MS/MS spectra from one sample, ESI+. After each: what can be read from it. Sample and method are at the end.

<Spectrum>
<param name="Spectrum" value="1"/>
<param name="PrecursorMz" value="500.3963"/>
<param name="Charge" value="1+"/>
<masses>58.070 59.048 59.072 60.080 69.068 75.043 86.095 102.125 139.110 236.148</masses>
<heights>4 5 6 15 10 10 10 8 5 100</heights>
<label>"" "C3H7O+" "" "C3H10N+" "" "C3H7O2+" "C5H12N+" "" "C9H15O+" "C10H22NO5+"</label>
</Spectrum>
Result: Tentative composition C28H54NO6+. Eluted at 459 s.

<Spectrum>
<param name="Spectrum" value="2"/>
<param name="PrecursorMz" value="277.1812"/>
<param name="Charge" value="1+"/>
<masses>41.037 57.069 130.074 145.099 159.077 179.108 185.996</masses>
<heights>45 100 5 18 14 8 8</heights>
<label>"" "C4H9+" "" "" "" "" ""</label>
</Spectrum>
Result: Tentative composition C17H25O3+. A better scan would help confirm this. Eluted at 460 s.

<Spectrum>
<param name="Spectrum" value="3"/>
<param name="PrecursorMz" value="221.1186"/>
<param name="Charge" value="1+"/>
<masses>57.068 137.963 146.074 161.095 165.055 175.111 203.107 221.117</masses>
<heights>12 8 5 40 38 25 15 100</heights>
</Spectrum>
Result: Ion formula C13H17O3+; adduct and structure open. A better scan would help confirm this. Eluted at 453 s.

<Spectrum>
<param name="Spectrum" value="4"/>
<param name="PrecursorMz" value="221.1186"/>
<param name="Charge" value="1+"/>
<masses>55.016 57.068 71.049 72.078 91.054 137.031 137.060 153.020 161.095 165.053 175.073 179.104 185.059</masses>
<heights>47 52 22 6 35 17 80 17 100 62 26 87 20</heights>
<label>"" "" "C4H7O+" "" "C7H7+" "" "C8H9O2+" "" "C11H13O+" "C9H9O3+" "C11H11O2+" "" ""</label>
</Spectrum>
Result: Ion C13H17O3+, likely [M+H]+ of C13H16O3; structure open. Eluted at 455 s.

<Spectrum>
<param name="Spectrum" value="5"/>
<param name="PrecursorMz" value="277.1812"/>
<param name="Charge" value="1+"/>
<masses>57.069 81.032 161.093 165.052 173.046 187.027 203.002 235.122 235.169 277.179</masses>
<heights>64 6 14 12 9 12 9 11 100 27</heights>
<label>"C4H9+" "" "" "" "" "" "" "" "C15H23O2+" "C17H25O3+ precursor"</label>
</Spectrum>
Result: Ion C17H25O3+, likely [M+H]+ of C17H24O3; structure open. A better scan would help confirm this. Eluted at 460 s.

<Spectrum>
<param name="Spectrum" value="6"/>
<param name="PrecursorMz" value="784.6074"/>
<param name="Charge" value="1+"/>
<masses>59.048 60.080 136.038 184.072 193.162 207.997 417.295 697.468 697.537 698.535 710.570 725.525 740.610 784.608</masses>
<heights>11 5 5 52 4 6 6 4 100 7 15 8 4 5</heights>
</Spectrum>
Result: Low-mass fragments fit 60.080 C3H10N+, 59.048 C3H7O+. No formula scored well. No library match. Eluted at 477 s.

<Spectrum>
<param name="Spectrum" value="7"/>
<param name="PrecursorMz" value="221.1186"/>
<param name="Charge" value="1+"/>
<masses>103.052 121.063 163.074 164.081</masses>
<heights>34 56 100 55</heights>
<label>"" "C8H9O+" "C10H11O2+" "C10H12O2+•"</label>
</Spectrum>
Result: Ion C13H17O3+, likely [M+H]+ of C13H16O3; structure open. Eluted at 458 s.

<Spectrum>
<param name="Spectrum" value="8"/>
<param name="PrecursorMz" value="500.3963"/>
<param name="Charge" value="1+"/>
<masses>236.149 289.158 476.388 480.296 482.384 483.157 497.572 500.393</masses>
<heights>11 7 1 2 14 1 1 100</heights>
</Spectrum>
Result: Tentative composition C28H54NO6+. Eluted at 459 s.

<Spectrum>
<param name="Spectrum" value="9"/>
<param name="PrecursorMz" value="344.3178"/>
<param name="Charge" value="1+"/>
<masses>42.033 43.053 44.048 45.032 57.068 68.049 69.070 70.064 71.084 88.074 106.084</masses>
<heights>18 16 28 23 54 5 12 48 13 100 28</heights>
<label>"C2H4N+" "" "" "C2H5O+" "" "C4H6N+" "C5H9+" "C4H8N+" "" "C4H10NO+" ""</label>
</Spectrum>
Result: Tentatively N,N-bis(2-hydroxyethyl)hexadecanamide, CCCCCCCCCCCCCCCC(=O)N(CCO)CCO or a related isomer (C20H41NO3, [M+H]+). Class: Fatty Acyls. Eluted at 452 s.
Possible structures for C20H41NO3 [M+H]+ (probability): N,N-bis(2-hydroxyethyl)hexadecanamide, CCCCCCCCCCCCCCCC(=O)N(CCO)CCO, p=0.61; not listed, p=0.39

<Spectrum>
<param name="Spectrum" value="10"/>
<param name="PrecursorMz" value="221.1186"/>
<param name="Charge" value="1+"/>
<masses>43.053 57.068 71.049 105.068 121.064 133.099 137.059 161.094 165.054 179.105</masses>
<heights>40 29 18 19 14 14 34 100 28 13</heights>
<label>"C3H7+" "" "C4H7O+" "C8H9+" "C8H9O+" "" "C8H9O2+" "C11H13O+" "C9H9O3+" "C11H15O2+"</label>
</Spectrum>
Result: Ion C13H17O3+, likely [M+H]+ of C13H16O3; structure open. Eluted at 453 s.

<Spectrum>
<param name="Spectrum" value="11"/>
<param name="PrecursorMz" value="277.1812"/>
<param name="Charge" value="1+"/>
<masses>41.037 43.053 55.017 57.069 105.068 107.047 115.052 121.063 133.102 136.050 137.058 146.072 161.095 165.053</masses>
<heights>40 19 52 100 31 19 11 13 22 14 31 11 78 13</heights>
<label>"" "" "C3H3O+" "C4H9+" "" "" "" "C8H9O+" "" "" "C8H9O2+" "C10H10O+•" "C11H13O+" "C9H9O3+"</label>
</Spectrum>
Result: Tentative composition C17H25O3+. Eluted at 454 s.

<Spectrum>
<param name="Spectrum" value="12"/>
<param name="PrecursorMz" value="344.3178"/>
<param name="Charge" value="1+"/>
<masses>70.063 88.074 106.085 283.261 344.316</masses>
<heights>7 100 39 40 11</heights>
<label>"" "C4H10NO+" "C4H12NO2+" "C18H35O2+" "C20H42NO3+ precursor"</label>
</Spectrum>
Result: Tentatively N,N-bis(2-hydroxyethyl)hexadecanamide, CCCCCCCCCCCCCCCC(=O)N(CCO)CCO or a related isomer (C20H41NO3, [M+H]+). Eluted at 452 s.
Possible structures for C20H41NO3 [M+H]+ (probability): N,N-bis(2-hydroxyethyl)hexadecanamide, CCCCCCCCCCCCCCCC(=O)N(CCO)CCO, p=0.65; 2-(2-hydroxyethylamino)ethyl hexadecanoate, CCCCCCCCCCCCCCCC(=O)OCCNCCO (in silico), p=0.04; not listed, p=0.31

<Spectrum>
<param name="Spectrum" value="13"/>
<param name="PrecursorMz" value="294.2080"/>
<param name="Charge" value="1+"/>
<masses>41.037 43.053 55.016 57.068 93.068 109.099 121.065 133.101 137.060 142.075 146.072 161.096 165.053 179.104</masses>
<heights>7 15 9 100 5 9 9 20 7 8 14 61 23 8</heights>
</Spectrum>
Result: Tentative composition C17H28NO3+. This ion alone may not settle the call. Eluted at 453 s.

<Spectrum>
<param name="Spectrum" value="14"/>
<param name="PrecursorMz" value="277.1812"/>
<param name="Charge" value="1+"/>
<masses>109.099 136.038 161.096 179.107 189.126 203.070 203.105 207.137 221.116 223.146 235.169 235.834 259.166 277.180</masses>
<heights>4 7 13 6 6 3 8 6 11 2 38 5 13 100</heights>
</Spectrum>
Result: Losses from the precursor: H2O to 259.166, C4H8 to 221.116. No formula scored well. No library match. Eluted at 460 s.

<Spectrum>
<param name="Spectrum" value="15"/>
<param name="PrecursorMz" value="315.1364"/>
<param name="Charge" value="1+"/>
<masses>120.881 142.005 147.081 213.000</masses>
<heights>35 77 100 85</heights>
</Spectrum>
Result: Tentative composition C17H24KO3+. This ion alone may not settle the call. Eluted at 455 s.

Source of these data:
Source: Aspergillus parvulus
Mass spectrometer: 6545 Q-TOF LC/MS
Study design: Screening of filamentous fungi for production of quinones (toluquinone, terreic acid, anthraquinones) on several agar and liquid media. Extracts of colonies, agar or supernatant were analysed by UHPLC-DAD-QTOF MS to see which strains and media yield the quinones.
Run details: medium: potato dextrose agar; setting: agar plate screening; strain: IBT 22039
Title: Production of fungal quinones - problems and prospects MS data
